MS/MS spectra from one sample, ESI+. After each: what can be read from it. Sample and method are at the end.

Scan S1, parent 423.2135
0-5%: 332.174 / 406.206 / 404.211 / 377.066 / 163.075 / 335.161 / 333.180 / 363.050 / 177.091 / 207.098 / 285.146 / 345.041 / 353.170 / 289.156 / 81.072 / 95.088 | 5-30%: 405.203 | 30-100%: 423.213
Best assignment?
Ion C24H32NaO5+, likely [M+Na]+ of C24H32O5; structure open. (p = 0.88). Eluted at 251 s.
Assigned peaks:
- 163.075: C10H11O2+
- 177.091: C11H13O2+
- 207.098: C10H16NaO3+
- 285.146: C16H22NaO3+
- 289.156: C19H22NaO+
- 332.174: C21H25NaO2+•
- 335.161: C20H24NaO3+ loss of C4H8O2
- 353.170: C20H26NaO4+ loss of C4H6O
- 405.203: C24H30NaO4+ loss of H2O
- 423.213: C24H32NaO5+ (precursor)

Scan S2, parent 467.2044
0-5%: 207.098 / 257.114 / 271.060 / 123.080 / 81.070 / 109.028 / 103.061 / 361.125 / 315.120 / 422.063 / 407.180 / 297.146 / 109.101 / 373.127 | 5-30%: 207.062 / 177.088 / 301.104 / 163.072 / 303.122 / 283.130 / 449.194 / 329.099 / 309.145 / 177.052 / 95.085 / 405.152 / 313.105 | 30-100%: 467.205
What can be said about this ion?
Ion C22H32ClN4O5+, likely [M+H]+ of C22H31ClN4O5; structure open. This scan alone may not settle the call. (p = 0.88). Eluted at 270 s.
Assigned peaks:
- 81.070: C6H9+
- 95.085: C7H11+
- 109.101: C8H13+
- 123.080: C8H11O+
- 177.052: C8H7N3O2+•
- 207.062: C9H9N3O3+•
- 207.098: C7H15N2O5+
- 257.114: C10H22ClO5+
- 271.060: C12H14ClNO4+•
- 283.130: C12H24ClO5+
- 301.104: C15H15N3O4+•
- 309.145: C14H26ClO5+
- 313.105: C13H18ClN4O3+
- 315.120: C16H17N3O4+•
- 361.125: C14H22ClN4O5+
- 373.127: C15H22ClN4O5+ loss of C7H10
- 449.194: C22H30ClN4O4+ loss of H2O
- 467.205: C22H32ClN4O5+ (precursor)

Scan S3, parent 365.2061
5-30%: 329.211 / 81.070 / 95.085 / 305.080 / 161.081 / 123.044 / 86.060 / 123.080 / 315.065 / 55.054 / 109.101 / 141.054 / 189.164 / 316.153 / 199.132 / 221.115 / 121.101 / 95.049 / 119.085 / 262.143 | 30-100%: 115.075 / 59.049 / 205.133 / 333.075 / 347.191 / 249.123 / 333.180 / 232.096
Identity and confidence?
Best ion formula, uncertain: C19H29N2O5+. (p = 0.88). Eluted at 254 s.
Assigned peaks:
- 55.054: C4H7+
- 59.049: C3H7O+
- 81.070: C6H9+
- 86.060: C4H8NO+
- 95.049: C6H7O+
- 95.085: C7H11+
- 109.101: C8H13+
- 115.075: C6H11O2+
- 119.085: C9H11+
- 121.101: C9H13+
- 123.044: C7H7O2+
- 123.080: C8H11O+
- 141.054: C7H9O3+
- 161.081: C7H13O4+
- 189.164: C14H21+
- 199.132: C11H19O3+
- 205.133: C12H17N2O+
- 232.096: C13H14NO3+
- 249.123: C13H17N2O3+
- 262.143: C15H20NO3+
- 316.153: C18H22NO4+ loss of CH7NO
- 333.180: C18H25N2O4+ loss of CH4O

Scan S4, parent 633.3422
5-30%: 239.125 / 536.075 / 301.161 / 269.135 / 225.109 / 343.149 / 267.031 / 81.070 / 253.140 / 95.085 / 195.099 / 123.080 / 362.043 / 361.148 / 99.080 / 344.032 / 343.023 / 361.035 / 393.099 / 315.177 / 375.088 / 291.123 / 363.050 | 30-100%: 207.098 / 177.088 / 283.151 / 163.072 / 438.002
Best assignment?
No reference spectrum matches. No confident formula. Low-mass fragments fit 123.080 C8H11O+, 99.080 C6H11O+, 95.085 C7H11+, 81.070 C6H9+. Eluted at 270 s.

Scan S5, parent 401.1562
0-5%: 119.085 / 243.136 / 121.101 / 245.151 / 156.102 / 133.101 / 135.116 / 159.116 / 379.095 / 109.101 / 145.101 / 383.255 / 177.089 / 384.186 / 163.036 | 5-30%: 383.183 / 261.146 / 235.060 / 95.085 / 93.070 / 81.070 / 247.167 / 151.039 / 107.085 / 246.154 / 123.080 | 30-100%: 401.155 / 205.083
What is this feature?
Ion C20H26NaO7+, likely [M+Na]+ of C20H26O7; structure open. This scan alone may not settle the call. (p = 0.86). Eluted at 267 s.
Assigned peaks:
- 81.070: C6H9+
- 93.070: C7H9+
- 95.085: C7H11+
- 107.085: C8H11+
- 109.101: C8H13+
- 119.085: C9H11+
- 121.101: C9H13+
- 123.080: C8H11O+
- 133.101: C10H13+
- 135.116: C10H15+
- 145.101: C11H13+
- 151.039: C8H7O3+
- 159.116: C12H15+
- 163.036: C7H8NaO3+
- 177.089: C9H14NaO2+
- 205.083: C10H14NaO3+
- 235.060: C12H11O5+
- 243.136: C14H20NaO2+
- 245.151: C14H22NaO2+
- 261.146: C14H22NaO3+
- 401.155: C20H26NaO7+ (precursor)

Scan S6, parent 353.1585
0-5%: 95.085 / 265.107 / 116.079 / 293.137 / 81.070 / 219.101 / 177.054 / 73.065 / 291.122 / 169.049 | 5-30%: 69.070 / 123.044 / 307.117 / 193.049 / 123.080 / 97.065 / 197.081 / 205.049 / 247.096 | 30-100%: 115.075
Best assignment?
Ion C18H25O7+, likely [M+H]+ of C18H24O7; structure open. (p = 0.80). Eluted at 283 s.
Assigned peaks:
- 69.070: C5H9+
- 95.085: C7H11+
- 97.065: C6H9O+
- 115.075: C6H11O2+
- 123.044: C7H7O2+
- 123.080: C8H11O+
- 193.049: C10H9O4+
- 197.081: C10H13O4+
- 205.049: C11H9O4+
- 247.096: C14H15O4+
- 265.107: C14H17O5+ loss of C4H8O2
- 307.117: C16H19O6+ loss of C2H6O

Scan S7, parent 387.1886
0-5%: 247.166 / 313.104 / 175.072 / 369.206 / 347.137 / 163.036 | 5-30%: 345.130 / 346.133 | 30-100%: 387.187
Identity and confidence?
Best ion formula, uncertain: C19H28N2NaO5+. This ion alone may not settle the call. Eluted at 253 s.

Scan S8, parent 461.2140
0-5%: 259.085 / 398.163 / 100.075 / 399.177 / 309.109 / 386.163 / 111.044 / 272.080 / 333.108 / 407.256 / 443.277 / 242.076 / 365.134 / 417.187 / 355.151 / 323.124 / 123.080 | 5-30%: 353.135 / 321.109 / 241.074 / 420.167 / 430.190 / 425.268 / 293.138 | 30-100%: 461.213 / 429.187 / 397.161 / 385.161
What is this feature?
Best ion formula, uncertain: C23H34NaO8+. (p = 0.59). Eluted at 239 s.
Assigned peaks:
- 111.044: C6H7O2+
- 293.138: C16H21O5+
- 385.161: C20H26NaO6+ loss of C3H8O2
- 399.177: C21H28NaO6+ loss of C2H6O2
- 417.187: C21H30NaO7+ loss of C2H4O
- 429.187: C22H30NaO7+ loss of CH4O
- 461.213: C23H34NaO8+ (precursor)

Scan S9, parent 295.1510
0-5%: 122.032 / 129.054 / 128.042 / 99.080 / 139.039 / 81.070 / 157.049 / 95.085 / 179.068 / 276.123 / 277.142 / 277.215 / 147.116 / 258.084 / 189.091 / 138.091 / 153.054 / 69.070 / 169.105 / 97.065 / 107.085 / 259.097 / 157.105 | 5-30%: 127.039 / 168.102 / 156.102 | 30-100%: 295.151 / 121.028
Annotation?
Best ion formula, uncertain: C14H24NaO5+. This ion alone may not settle the call. (p = 0.64). Eluted at 254 s.
Assigned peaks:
- 81.070: C6H9+
- 95.085: C7H11+
- 99.080: C6H11O+
- 121.028: C7H5O2+
- 127.039: C6H7O3+
- 129.054: C6H9O3+
- 139.039: C7H7O3+
- 147.116: C11H15+
- 157.049: C7H9O4+
- 179.068: C8H12NaO3+
- 189.091: C12H13O2+
- 295.151: C14H24NaO5+ (precursor)

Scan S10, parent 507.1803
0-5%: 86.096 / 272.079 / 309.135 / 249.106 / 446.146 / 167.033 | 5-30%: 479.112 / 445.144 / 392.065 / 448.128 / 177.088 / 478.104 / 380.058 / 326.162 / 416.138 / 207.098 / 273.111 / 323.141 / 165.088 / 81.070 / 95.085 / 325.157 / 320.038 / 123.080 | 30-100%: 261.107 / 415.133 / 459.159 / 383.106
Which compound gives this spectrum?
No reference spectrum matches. No confident formula. Low-mass fragments fit 123.080 C8H11O+, 95.085 C7H11+, 81.070 C6H9+. Eluted at 244 s.

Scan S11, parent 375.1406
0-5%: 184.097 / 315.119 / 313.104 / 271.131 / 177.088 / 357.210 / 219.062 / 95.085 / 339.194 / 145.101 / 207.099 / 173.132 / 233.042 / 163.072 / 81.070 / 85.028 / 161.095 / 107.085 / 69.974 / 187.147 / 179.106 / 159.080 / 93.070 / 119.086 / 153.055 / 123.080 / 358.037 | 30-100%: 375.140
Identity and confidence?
Best ion formula, uncertain: C18H24NaO7+. (p = 0.84). Eluted at 284 s.
Assigned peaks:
- 81.070: C6H9+
- 85.028: C4H5O2+
- 93.070: C7H9+
- 95.085: C7H11+
- 107.085: C8H11+
- 119.086: C9H11+
- 123.080: C8H11O+
- 145.101: C11H13+
- 153.055: C8H9O3+
- 159.080: C11H11O+
- 161.095: C11H13O+
- 163.072: C8H12NaO2+
- 173.132: C13H17+
- 177.088: C9H14NaO2+
- 179.106: C11H15O2+
- 187.147: C14H19+
- 207.099: C10H16NaO3+
- 219.062: C10H12NaO4+
- 233.042: C10H10NaO5+
- 271.131: C17H19O3+
- 313.104: C16H18NaO5+ loss of C2H6O2
- 315.119: C16H20NaO5+ loss of C2H4O2
- 375.140: C18H24NaO7+ (precursor)

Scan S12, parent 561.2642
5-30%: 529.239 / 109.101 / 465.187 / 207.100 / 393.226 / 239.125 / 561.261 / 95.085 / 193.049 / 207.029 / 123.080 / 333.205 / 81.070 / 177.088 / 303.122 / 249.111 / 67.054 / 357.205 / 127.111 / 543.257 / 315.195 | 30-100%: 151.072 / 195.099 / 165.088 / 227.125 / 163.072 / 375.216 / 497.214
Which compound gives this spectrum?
Best ion formula, uncertain: C28H42NaO10+. This scan alone may not settle the call. (p = 0.65). Eluted at 270 s.
Assigned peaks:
- 67.054: C5H7+
- 81.070: C6H9+
- 95.085: C7H11+
- 109.101: C8H13+
- 123.080: C8H11O+
- 127.111: C8H15O+
- 151.072: C7H12NaO2+
- 163.072: C8H12NaO2+
- 165.088: C8H14NaO2+
- 177.088: C9H14NaO2+
- 193.049: C10H9O4+
- 195.099: C9H16NaO3+
- 207.029: C10H7O5+
- 207.100: C12H15O3+
- 227.125: C10H20NaO4+
- 239.125: C11H20NaO4+
- 249.111: C14H17O4+
- 303.122: C17H19O5+
- 315.195: C20H27O3+
- 333.205: C20H29O4+
- 357.205: C22H29O4+
- 375.216: C22H31O5+
- 393.226: C22H33O6+
- 529.239: C27H38NaO9+ loss of CH4O
- 543.257: C28H40NaO9+ loss of H2O
- 561.261: C28H42NaO10+ (precursor)

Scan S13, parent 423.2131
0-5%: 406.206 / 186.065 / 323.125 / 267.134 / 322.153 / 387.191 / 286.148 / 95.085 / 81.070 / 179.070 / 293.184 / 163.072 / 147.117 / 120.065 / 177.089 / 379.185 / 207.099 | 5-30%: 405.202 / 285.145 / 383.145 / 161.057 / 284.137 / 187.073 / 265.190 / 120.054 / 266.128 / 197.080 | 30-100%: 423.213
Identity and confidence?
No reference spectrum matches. No confident formula. Precursor loses H2O to 405.202. Low-mass fragments fit 95.085 C7H11+, 81.070 C6H9+. Eluted at 296 s.

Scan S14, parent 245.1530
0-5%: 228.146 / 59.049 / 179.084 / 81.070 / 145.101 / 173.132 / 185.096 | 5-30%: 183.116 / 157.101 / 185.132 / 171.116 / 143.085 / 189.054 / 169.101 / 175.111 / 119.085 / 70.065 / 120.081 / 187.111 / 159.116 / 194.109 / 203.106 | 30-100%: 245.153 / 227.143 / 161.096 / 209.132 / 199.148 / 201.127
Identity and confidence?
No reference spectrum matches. No confident formula. Precursor loses H2O to 227.143, 2 H2O to 209.132, CH2O2 to 199.148, C2H4O2 to 185.132. Low-mass fragments fit 173.132 C13H17+, 171.116 C13H15+, 169.101 C13H13+, 159.116 C12H15+, 157.101 C12H13+, 145.101 C11H13+, 143.085 C11H11+, 119.085 C9H11+, 81.070 C6H9+, 70.065 C4H8N+, 59.049 C3H7O+. Eluted at 287 s.

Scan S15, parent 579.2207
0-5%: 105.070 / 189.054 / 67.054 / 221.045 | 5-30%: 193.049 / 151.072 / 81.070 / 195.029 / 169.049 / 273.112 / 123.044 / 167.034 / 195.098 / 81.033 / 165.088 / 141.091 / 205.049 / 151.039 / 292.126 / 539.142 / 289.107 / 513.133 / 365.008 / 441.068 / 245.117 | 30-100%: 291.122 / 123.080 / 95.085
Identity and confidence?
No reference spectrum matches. No confident formula. Low-mass fragments fit 169.049 C8H9O4+, 141.091 C8H13O2+, 123.080 C8H11O+, 123.044 C7H7O2+, 95.085 C7H11+, 81.070 C6H9+, 81.033 C5H5O+. Eluted at 270 s.

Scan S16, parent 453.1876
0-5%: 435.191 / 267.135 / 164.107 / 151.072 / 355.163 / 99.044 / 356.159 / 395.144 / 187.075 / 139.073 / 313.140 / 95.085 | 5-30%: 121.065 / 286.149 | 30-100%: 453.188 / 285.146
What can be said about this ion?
Best ion formula, uncertain: C24H30NaO7+. (p = 0.68). Eluted at 274 s.
Assigned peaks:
- 99.044: C5H7O2+
- 121.065: C8H9O+
- 151.072: C7H12NaO2+
- 267.135: C16H20NaO2+
- 285.146: C16H22NaO3+
- 453.188: C24H30NaO7+ (precursor)

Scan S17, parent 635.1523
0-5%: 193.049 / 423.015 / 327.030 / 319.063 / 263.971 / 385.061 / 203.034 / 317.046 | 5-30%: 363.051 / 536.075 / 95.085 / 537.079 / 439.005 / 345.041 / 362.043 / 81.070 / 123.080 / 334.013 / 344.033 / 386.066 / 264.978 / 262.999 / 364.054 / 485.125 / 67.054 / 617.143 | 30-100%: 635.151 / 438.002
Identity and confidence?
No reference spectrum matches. No confident formula. Precursor loses H2O to 617.143. Low-mass fragments fit 123.080 C8H11O+, 95.085 C7H11+, 81.070 C6H9+, 67.054 C5H7+. Eluted at 265 s.

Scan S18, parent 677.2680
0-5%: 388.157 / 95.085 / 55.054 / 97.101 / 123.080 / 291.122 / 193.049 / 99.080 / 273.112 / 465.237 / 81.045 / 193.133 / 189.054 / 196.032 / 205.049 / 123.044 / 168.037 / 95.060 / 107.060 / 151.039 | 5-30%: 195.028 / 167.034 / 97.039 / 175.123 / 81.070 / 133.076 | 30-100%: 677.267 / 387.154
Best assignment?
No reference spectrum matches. Tentative formulas, best first: C36H41N2O11+ (100% of fragment height). Low-mass fragments fit 133.076 C8H9N2+, 123.080 C8H11O+, 99.080 C6H11O+, 97.101 C7H13+, 97.039 C4H5N2O+, 95.085 C7H11+, 81.070 C6H9+, 81.045 C4H5N2+, 55.054 C4H7+. Eluted at 254 s.

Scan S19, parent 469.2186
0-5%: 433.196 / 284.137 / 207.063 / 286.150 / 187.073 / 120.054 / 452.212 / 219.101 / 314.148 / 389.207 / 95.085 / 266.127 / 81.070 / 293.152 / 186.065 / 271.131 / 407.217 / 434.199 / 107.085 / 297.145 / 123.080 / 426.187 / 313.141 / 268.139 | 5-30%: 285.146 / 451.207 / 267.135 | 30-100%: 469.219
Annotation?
Best ion formula, uncertain: C25H34NaO7+. This scan alone may not settle the call. (p = 0.85). Eluted at 255 s.
Assigned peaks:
- 81.070: C6H9+
- 95.085: C7H11+
- 187.073: C10H12NaO2+
- 207.063: C9H12NaO4+
- 219.101: C13H15O3+
- 267.135: C16H20NaO2+
- 271.131: C15H20NaO3+
- 284.137: C16H21NaO3+•
- 285.146: C16H22NaO3+
- 389.207: C24H30NaO3+ loss of CH4O4
- 407.217: C24H32NaO4+ loss of CH2O3
- 451.207: C25H32NaO6+ loss of H2O
- 469.219: C25H34NaO7+ (precursor)

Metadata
Species: Alternaria
Mass spectrometer: Q Exactive
Study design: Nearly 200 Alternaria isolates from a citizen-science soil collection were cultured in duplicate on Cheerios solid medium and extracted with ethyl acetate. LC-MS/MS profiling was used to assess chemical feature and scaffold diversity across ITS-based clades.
Material: fungal culture extract
Extract: ethyl acetate
Time: 3 weeks
Method: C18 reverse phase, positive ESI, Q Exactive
Data set: Chemical and Genetic Fungal Diversity
Tags: LCMS, ALTERNARIA
